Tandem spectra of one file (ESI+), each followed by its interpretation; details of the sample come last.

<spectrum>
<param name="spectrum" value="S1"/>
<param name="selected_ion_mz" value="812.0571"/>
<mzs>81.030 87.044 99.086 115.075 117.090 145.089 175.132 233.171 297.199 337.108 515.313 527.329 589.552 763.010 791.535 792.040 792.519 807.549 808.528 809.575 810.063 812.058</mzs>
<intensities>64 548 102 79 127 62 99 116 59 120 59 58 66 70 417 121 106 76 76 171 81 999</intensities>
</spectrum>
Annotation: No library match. Formula: undetermined. Low-mass fragments fit 115.075 C6H11O2+, 87.044 C4H7O2+. RT = 540 s

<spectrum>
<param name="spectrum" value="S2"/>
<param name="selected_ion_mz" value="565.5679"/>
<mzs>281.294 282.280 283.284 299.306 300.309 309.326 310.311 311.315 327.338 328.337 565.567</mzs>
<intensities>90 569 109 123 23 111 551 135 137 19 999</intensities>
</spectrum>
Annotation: Composition C36H73N2O2+; not identified further. Confidence 1.00. RT = 541 s.
Fragment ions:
281.294 C18H37N2+
299.306 C18H39N2O+
309.326 C20H41N2+
310.311 C20H40NO+
327.338 C20H43N2O+
565.567 precursor

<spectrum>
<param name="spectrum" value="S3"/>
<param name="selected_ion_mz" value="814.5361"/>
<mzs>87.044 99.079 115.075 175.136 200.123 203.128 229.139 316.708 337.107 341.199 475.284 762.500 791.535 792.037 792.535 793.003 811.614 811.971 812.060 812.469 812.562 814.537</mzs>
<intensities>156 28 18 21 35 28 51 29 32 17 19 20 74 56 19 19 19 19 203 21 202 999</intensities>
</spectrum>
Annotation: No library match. Formula: undetermined. Low-mass fragments fit 115.075 C6H11O2+, 87.044 C4H7O2+. RT = 541 s

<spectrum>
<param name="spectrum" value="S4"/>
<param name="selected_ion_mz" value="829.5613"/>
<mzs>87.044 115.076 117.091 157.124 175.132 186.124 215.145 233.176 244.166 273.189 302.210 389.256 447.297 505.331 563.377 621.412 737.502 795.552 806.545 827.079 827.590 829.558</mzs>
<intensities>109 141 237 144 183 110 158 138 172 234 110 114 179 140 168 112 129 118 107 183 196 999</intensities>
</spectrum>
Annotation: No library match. Formula: undetermined. Low-mass fragments fit 117.091 C6H13O2+, 87.044 C4H7O2+. RT = 541 s

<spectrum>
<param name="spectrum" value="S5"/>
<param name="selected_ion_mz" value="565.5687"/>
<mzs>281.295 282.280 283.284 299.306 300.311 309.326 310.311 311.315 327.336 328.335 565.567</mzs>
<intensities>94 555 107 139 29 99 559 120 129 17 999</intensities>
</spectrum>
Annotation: [M+H]+ of C36H72N2O2; probably N-[2-(hexadecanoylamino)ethyl]octadecanamide, CCCCCCCCCCCCCCCCCC(=O)NCCNC(=O)CCCCCCCCCCCCCCC or a near isomer. Confidence 0.73. RT = 542 s.
Ranked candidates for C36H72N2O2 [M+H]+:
73% N-[2-(hexadecanoylamino)ethyl]octadecanamide, CCCCCCCCCCCCCCCCCC(=O)NCCNC(=O)CCCCCCCCCCCCCCC
27% none of these
Fragment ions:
281.295 C18H37N2+
282.280 C18H36NO+
299.306 C18H39N2O+
309.326 C20H41N2+
310.311 C20H40NO+
327.336 C20H43N2O+
565.567 precursor

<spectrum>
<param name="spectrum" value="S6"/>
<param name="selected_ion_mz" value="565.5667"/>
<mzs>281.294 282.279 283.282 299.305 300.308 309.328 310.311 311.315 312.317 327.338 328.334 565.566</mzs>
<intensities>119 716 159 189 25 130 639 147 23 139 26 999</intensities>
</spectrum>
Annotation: [M+H]+ of C36H72N2O2; probably N-[2-(hexadecanoylamino)ethyl]octadecanamide, CCCCCCCCCCCCCCCCCC(=O)NCCNC(=O)CCCCCCCCCCCCCCC or a near isomer. Likely class: Fatty Acyls. Confidence 0.73. RT = 542 s.
Ranked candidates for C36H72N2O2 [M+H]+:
73% N-[2-(hexadecanoylamino)ethyl]octadecanamide, CCCCCCCCCCCCCCCCCC(=O)NCCNC(=O)CCCCCCCCCCCCCCC
27% none of these
Fragment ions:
281.294 C18H37N2+
282.279 C18H36NO+
299.305 C18H39N2O+
310.311 C20H40NO+
565.566 precursor

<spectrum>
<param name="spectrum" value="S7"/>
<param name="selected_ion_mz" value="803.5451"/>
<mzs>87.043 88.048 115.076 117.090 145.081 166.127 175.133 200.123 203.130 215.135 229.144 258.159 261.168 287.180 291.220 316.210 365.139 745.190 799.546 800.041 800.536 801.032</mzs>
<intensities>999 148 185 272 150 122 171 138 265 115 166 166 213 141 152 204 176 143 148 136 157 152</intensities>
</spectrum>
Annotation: Best ion formula, uncertain: C48H76NaO8+. This scan alone may not settle the call. RT = 543 s

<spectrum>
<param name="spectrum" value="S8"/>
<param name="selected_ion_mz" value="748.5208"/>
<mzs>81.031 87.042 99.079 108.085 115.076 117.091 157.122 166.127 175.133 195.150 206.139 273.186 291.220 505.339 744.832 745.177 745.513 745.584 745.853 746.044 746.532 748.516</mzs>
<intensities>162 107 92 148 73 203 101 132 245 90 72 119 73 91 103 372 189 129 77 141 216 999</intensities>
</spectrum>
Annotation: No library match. Formula: undetermined. Low-mass fragments fit 157.122 C9H17O2+, 117.091 C6H13O2+, 115.076 C6H11O2+. RT = 543 s

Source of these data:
Organism or sample type: Homo sapiens
Acquired on: maXis
Preparation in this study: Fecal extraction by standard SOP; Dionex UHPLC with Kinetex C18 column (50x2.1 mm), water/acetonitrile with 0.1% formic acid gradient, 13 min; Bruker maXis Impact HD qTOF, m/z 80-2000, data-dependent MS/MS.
This injection: material: feces
Data set: Danone fermentation study
Tags: fecal, fermentation, fermented foods
